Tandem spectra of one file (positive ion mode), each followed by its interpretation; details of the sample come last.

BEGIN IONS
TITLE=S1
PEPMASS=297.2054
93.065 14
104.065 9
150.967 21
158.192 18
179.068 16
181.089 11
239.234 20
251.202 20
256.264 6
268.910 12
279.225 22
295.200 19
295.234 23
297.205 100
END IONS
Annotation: The ion is C15H30NaO4+. Another ion of the same compound would help confirm this. RT = 5.9 min

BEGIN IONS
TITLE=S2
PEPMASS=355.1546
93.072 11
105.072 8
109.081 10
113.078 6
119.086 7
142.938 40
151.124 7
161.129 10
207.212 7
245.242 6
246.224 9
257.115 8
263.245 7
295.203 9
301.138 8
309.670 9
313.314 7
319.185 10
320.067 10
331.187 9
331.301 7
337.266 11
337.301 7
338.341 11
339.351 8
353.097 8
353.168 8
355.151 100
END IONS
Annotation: By mass alone: 151.124 C9H15N2+, 119.086 C9H11+. RT = 5.8 min

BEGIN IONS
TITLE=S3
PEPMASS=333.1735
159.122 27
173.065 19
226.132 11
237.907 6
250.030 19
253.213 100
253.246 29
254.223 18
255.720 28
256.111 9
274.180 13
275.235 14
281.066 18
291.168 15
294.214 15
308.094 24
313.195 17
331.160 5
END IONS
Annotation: Ion formula probably C14H30NaO5S+. A better scan would help confirm this. Much of the strong signal is not assigned to this ion. RT = 5.9 min

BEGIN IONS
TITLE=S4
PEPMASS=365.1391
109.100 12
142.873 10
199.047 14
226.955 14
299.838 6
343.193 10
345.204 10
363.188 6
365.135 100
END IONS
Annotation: Ion formula probably C20H22NaO5+. Another ion of the same compound would help confirm this. RT = 6.0 min

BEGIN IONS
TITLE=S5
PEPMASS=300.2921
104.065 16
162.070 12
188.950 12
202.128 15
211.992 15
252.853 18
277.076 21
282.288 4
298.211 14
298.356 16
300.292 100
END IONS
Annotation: The ion is C18H38NO2+. Much of the strong signal is not assigned to this ion. RT = 5.9 min

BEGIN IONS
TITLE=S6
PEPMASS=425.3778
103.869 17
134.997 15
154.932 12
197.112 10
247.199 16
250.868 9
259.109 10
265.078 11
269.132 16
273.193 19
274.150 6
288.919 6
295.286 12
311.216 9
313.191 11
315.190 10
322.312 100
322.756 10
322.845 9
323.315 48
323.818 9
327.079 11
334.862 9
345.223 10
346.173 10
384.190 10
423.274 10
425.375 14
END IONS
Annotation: Ion C25H49N2O3+, likely [M+H]+ of C25H48N2O3; structure open. Much of the strong signal is not assigned to this ion. RT = 6.0 min

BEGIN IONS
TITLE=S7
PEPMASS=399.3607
142.932 4
146.815 3
167.105 3
257.147 5
289.157 5
296.294 100 C19H38NO+
297.298 28
298.299 4
355.143 5
356.151 7
357.154 5
357.194 3
397.182 5
399.358 25 precursor
END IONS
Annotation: Ion C23H47N2O3+, likely [M+H]+ of C23H46N2O3; structure open. Estimated probability 0.87. RT = 5.9 min.
Candidates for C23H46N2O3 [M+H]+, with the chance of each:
pendecamaine, CCCCCCCCCCCCCCCC(=O)NCCC[N+](C)(C)CC(=O)[O-], p=0.50
something else, p=0.50

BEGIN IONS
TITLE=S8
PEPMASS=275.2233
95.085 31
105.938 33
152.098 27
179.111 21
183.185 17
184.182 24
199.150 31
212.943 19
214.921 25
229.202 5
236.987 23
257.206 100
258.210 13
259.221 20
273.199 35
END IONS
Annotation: Ion formula probably C15H31O4+. Much of the strong signal is not assigned to this ion. RT = 5.9 min

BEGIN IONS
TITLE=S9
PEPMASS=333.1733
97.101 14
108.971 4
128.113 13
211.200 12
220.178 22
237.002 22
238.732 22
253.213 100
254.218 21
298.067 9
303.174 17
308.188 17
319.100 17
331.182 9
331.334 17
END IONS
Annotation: Ion formula probably C14H30NaO5S+. A better scan would help confirm this. RT = 5.8 min

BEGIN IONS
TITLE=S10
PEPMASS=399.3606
284.158 4
287.983 4
296.296 100 C19H38NO+
297.297 24
298.303 5
353.120 3
355.069 3
356.152 4
370.039 4
397.270 3
399.360 23 precursor
END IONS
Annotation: [M+H]+ of C23H46N2O3; probably pendecamaine, CCCCCCCCCCCCCCCC(=O)NCCC[N+](C)(C)CC(=O)[O-] or a near isomer. A better scan would help confirm this. Estimated probability 0.75. RT = 5.8 min.
Candidates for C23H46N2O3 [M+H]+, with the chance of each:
pendecamaine, CCCCCCCCCCCCCCCC(=O)NCCC[N+](C)(C)CC(=O)[O-], p=0.75
something else, p=0.25

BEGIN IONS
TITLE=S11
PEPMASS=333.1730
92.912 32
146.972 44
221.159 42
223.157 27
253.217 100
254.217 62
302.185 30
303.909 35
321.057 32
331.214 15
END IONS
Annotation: Ion formula probably C14H30NaO5S+. Much of the strong signal is not assigned to this ion. RT = 5.8 min

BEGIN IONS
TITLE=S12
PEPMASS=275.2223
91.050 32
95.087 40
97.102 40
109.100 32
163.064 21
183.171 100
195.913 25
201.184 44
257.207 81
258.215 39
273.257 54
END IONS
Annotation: The ion is C15H31O4+. A better scan would help confirm this. Much of the strong signal is not assigned to this ion. RT = 5.9 min

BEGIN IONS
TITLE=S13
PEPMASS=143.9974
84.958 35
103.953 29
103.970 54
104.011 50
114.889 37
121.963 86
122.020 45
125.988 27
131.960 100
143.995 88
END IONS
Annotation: Reads as inorganic or metal-containing ion. Estimated probability 0.80. RT = 6.1 min

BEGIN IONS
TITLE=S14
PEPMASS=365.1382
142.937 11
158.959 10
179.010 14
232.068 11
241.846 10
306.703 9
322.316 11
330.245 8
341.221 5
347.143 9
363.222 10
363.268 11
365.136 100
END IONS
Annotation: Ion formula probably C20H22NaO5+. Another ion of the same compound would help confirm this. RT = 6.0 min

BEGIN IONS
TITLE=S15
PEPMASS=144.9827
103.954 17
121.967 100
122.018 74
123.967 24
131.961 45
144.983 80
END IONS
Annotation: Probably not a sample metabolite as such: iron adduct ion, FeC3H7NO2+. A better scan would help confirm this. Estimated probability 0.75. RT = 5.8 min

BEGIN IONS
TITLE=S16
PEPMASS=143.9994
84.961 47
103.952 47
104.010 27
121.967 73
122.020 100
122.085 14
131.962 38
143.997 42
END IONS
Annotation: Reads as inorganic or metal-containing ion. A better scan would help confirm this. Estimated probability 0.77. RT = 5.7 min

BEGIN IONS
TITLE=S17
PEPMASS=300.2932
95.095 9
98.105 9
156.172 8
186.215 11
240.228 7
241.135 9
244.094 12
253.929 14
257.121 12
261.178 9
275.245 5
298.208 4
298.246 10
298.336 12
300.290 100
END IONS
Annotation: Ion formula probably C18H38NO2+. A better scan would help confirm this. RT = 6.0 min

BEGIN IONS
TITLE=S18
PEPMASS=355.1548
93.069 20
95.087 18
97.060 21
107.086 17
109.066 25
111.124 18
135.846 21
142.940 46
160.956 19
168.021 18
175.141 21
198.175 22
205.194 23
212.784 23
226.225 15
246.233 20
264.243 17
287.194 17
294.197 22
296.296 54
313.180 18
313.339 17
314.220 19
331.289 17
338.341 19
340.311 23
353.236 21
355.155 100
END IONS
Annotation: By mass alone: 107.086 C8H11+, 93.069 C7H9+. RT = 5.9 min

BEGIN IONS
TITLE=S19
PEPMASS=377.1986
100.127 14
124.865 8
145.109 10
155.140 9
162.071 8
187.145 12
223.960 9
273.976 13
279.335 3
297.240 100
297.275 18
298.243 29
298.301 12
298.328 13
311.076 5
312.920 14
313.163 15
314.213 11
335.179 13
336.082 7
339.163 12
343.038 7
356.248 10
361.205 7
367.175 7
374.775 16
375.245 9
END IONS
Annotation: Ion formula probably C16H34NaO6S+. RT = 6.0 min

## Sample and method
Species: Homo sapiens
Instrument: maXis
Sample: extract: ethanol-water (1:1); method: C18 reverse phase, ESI positive, maXis; material: hand skin swab; clinical group: healthy
Project: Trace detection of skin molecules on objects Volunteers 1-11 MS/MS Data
